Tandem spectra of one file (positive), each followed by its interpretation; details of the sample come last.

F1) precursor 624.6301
main peaks (above 10% of base peak) | 55.055 [C4H7+]	57.071 [C4H9+]	59.061	60.045 [C2H6NO+]	67.055 [C5H7+]	69.070 [C5H9+]	70.066 [C4H8N+]	81.070 [C6H9+]	88.113 [C5H14N+]	95.086 [C7H11+]	266.284 [C18H36N+]	282.278	284.293	302.304	311.294 [C20H39O2+]	340.358 [C22H46NO+]	606.617 [C40H80NO2+ (H2O lost)]	624.627 [C40H82NO3+ (precursor)]
Annotation?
Probably Cer 40:0;O2, C40H81NO3, as [M+H]+. A better scan would help confirm this. Confidence 0.85. Eluted at 14.4 min. Collision energy 40.

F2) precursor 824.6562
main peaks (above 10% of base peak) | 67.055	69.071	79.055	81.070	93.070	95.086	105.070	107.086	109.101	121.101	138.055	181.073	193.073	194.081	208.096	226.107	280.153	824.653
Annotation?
Fragments with one fitting formula: 121.101 C9H13+, 109.101 C8H13+, 107.086 C8H11+, 105.070 C8H9+, 95.086 C7H11+, 93.070 C7H9+, 81.070 C6H9+, 79.055 C6H7+, 69.071 C5H9+, 67.055 C5H7+. Eluted at 14.3 min. Collision energy 40.

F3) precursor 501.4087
main peaks (above 10% of base peak) | 88.113 [C5H14N+]	102.128 [C6H16N+]
other peaks (below 10%) | 59.061 [C2H7N2+]	60.082 [C3H10N+]	103.132	208.126	379.819
Identity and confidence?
Tentative composition C24H57N2O8+. Another ion of the same compound would help confirm this. Confidence 0.50. Eluted at 14.5 min. Collision energy 40.

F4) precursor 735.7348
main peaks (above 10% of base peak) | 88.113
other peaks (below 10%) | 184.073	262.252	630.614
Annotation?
Tentative formulas, best first: C47H95N2O3+ (81% of fragment height). Fragments with one fitting formula: 88.113 C5H14N+. Eluted at 14.2 min. Collision energy 40.

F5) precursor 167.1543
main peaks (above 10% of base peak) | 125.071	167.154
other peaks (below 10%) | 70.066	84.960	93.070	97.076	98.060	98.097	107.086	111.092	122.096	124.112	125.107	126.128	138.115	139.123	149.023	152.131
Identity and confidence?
Tentative composition C10H19N2+. Eluted at 14.3 min. Collision energy 40.

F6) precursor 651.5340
main peaks (above 10% of base peak) | 55.055 [C4H7+]	57.071 [C4H9+]	67.055 [C5H7+]	69.071 [C5H9+]	71.086 [C5H11+]	79.055 [C6H7+]	81.070 [C6H9+]	83.086 [C6H11+]	85.102 [C6H13+]	91.055 [C7H7+]	93.070 [C7H9+]	95.086 [C7H11+]	105.070 [C8H9+]	109.101 [C8H13+]	117.070 [C9H9+]	119.085 [C9H11+]	131.086 [C10H11+]	651.534 [C43H71O4+ (precursor)]
What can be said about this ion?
Tentative composition C43H71O4+. Eluted at 14.4 min. Collision energy 40.

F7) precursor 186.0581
main peaks (above 10% of base peak) | 93.058 [C6H7N+•]	106.065 [C7H8N+ (CH4O2S lost)]	186.058 [C8H12NO2S+ (precursor)]
other peaks (below 10%) | 59.941	73.907	75.936	84.960	93.946	98.097	102.970	115.954	116.962	117.970	133.964	144.956	162.967	168.048 [C8H10NOS+ (H2O lost)]	168.101
Annotation?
Tentative composition C8H12NO2S+. This spectrum alone may not be enough to confirm it. Confidence 0.60. Eluted at 14.4 min. Collision energy 40.

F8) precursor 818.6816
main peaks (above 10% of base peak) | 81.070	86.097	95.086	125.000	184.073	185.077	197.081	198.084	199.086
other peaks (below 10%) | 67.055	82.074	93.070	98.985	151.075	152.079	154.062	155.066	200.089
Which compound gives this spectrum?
Fragments with one fitting formula: 95.086 C7H11+, 93.070 C7H9+, 86.097 C5H12N+, 81.070 C6H9+, 67.055 C5H7+. Eluted at 14.5 min. Collision energy 40.

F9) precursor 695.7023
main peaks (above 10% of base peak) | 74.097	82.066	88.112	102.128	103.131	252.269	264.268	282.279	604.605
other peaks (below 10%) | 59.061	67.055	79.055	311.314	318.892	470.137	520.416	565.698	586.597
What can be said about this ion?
Tentative formulas, best first: C44H91N2O3+ (65% of fragment height). The first would be C44H90N2O3 as [M+H]+. Assuming C44H91N2O3+: peaks explained: 282.279 C18H36NO+, 264.268 C18H34N+, 252.269 C17H34N+, 102.128 C6H16N+, 88.112 C5H14N+, 82.066 C5H8N+, 79.055 C6H7+, 74.097 C4H12N+, 67.055 C5H7+, 59.061 C2H7N2+. Eluted at 14.2 min. Collision energy 40.

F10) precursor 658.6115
main peaks (above 10% of base peak) | 658.610 [C41H81NNaO3+ (precursor)]
other peaks (below 10%) | 74.005	81.071 [C6H9+]	88.113 [C5H14N+]	89.060	102.128 [C6H16N+]	133.086	177.112	271.872	337.840	366.005	500.543
Which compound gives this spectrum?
Tentatively the lipid Cer 41:1;O2 (C41H81NO3, [M+Na]+). Another ion of the same compound would help confirm this. Confidence 0.58. Eluted at 14.4 min. Collision energy 40.

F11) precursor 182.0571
main peaks (above 10% of base peak) | 79.055 [C6H7+ (CHN3O3 lost)]	80.063	83.013 [C4H3O2+ (C3H5N3O lost)]	83.086	100.112	107.049	108.058	111.044 [C6H7O2+ (CHN3O lost)]	111.092	122.096	125.061	136.052 [C6H6N3O+ (CH2O2 lost)]	139.039	139.123	154.062 [C6H8N3O2+ (CO lost)]	164.047 [C7H6N3O2+ (H2O lost)]	167.034 [C6H5N3O3+•]	182.057 [C7H8N3O3+ (precursor)]
Identity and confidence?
Likely formula C7H7N3O3 ([M+H]+, ion C7H8N3O3+). Confidence 0.82. Eluted at 14.5 min. Collision energy 40.

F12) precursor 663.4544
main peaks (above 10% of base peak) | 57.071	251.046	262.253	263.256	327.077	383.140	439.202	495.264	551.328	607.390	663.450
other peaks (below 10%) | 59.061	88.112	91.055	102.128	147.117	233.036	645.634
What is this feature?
Fragments with one fitting formula: 147.117 C11H15+, 91.055 C7H7+, 88.112 C5H14N+, 59.061 C2H7N2+, 57.071 C4H9+. Eluted at 14.5 min. Collision energy 40.

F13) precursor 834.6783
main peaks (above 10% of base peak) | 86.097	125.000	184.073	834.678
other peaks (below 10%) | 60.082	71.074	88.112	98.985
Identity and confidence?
Fragments with one fitting formula: 86.097 C5H12N+, 60.082 C3H10N+. Eluted at 14.2 min. Collision energy 40.

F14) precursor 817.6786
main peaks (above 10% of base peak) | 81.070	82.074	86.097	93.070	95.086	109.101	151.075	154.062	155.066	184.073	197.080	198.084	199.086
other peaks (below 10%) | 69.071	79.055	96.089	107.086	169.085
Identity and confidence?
Fragments with one fitting formula: 109.101 C8H13+, 107.086 C8H11+, 95.086 C7H11+, 93.070 C7H9+, 86.097 C5H12N+, 81.070 C6H9+, 79.055 C6H7+, 69.071 C5H9+. Eluted at 14.5 min. Collision energy 40.

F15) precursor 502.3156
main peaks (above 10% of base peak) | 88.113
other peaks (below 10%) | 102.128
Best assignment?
Tentative composition C29H44NO6+. This spectrum alone may not be enough to confirm it. Confidence 0.75. Eluted at 14.4 min. Collision energy 40.

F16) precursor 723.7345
main peaks (above 10% of base peak) | 88.113 [C5H14N+]
other peaks (below 10%) | 264.268 [C18H34N+]
What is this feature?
Tentatively the lipid Cer 46:1;O2 (C46H91NO3, [M+NH4]+). A better scan would help confirm this. Confidence 0.65. Eluted at 14.4 min. Collision energy 40.

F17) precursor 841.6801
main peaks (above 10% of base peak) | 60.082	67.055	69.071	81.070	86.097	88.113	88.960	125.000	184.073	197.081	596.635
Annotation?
Fragments with one fitting formula: 88.113 C5H14N+, 86.097 C5H12N+, 81.070 C6H9+, 69.071 C5H9+, 67.055 C5H7+, 60.082 C3H10N+. Eluted at 14.4 min. Collision energy 40.

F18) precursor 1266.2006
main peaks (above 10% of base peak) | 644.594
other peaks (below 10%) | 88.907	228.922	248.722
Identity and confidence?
Tentative composition C80H158N2NaO6+. Another ion of the same compound would help confirm this. Some main peaks are unassigned, so the spectrum may be mixed. Eluted at 14.2 min. Collision energy 40.

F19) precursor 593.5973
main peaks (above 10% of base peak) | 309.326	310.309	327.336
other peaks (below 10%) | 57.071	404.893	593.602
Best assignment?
Tentative composition C38H77N2O2+. This spectrum alone may not be enough to confirm it. Eluted at 14.5 min. Collision energy 40.

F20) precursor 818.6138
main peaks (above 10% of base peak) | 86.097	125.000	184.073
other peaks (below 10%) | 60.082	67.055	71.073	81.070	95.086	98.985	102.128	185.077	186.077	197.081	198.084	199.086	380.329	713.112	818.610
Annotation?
Fragments with one fitting formula: 102.128 C6H16N+, 95.086 C7H11+, 86.097 C5H12N+, 81.070 C6H9+, 60.082 C3H10N+. The spectrum may be mixed. Eluted at 14.5 min. Collision energy 40.

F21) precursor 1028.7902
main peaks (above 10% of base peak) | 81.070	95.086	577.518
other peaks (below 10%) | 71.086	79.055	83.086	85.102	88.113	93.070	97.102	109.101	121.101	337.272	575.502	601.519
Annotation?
Fragments with one fitting formula: 109.101 C8H13+, 95.086 C7H11+, 83.086 C6H11+, 81.070 C6H9+. Eluted at 14.4 min. Collision energy 40.

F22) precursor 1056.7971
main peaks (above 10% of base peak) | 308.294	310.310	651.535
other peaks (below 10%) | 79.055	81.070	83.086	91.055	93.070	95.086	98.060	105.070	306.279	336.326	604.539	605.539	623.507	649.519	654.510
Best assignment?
Fragments with one fitting formula: 91.055 C7H7+, 81.070 C6H9+. Eluted at 14.5 min. Collision energy 40.

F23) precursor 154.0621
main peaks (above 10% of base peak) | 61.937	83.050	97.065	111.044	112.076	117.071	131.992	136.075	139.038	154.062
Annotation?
Fragments with one fitting formula: 117.071 C9H9+, 83.050 C5H7O+. Eluted at 14.5 min. Collision energy 40.

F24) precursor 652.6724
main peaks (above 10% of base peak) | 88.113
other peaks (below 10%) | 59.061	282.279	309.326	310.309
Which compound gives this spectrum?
Tentative formulas, best first: C46H86N+ (57% of fragment height). Fragments with one fitting formula: 88.113 C5H14N+. Eluted at 14.3 min. Collision energy 40.

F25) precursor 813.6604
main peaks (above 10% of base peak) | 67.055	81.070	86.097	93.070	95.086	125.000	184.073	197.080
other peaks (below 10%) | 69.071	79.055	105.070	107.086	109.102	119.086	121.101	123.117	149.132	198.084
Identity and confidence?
Fragments with one fitting formula: 149.132 C11H17+, 123.117 C9H15+, 121.101 C9H13+, 119.086 C9H11+, 109.102 C8H13+, 107.086 C8H11+, 105.070 C8H9+, 95.086 C7H11+, 93.070 C7H9+, 86.097 C5H12N+, 81.070 C6H9+, 79.055 C6H7+, 69.071 C5H9+, 67.055 C5H7+. Eluted at 14.5 min. Collision energy 40.

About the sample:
Organism or sample type: Mus musculus
MS platform: Thermo Q Exactive Plus Orbitrap
Sample metadata: time: 3 days post-surgery; genotype: Fgf21 floxed control (wild type); method: positive ion mode, reversed phase C18; material: heart; treatment: sham surgery (control); chromatography: Reversed phase; ACQUITY UPLC CSH C18 (100 x 2.1mm,1.7um)
Dataset: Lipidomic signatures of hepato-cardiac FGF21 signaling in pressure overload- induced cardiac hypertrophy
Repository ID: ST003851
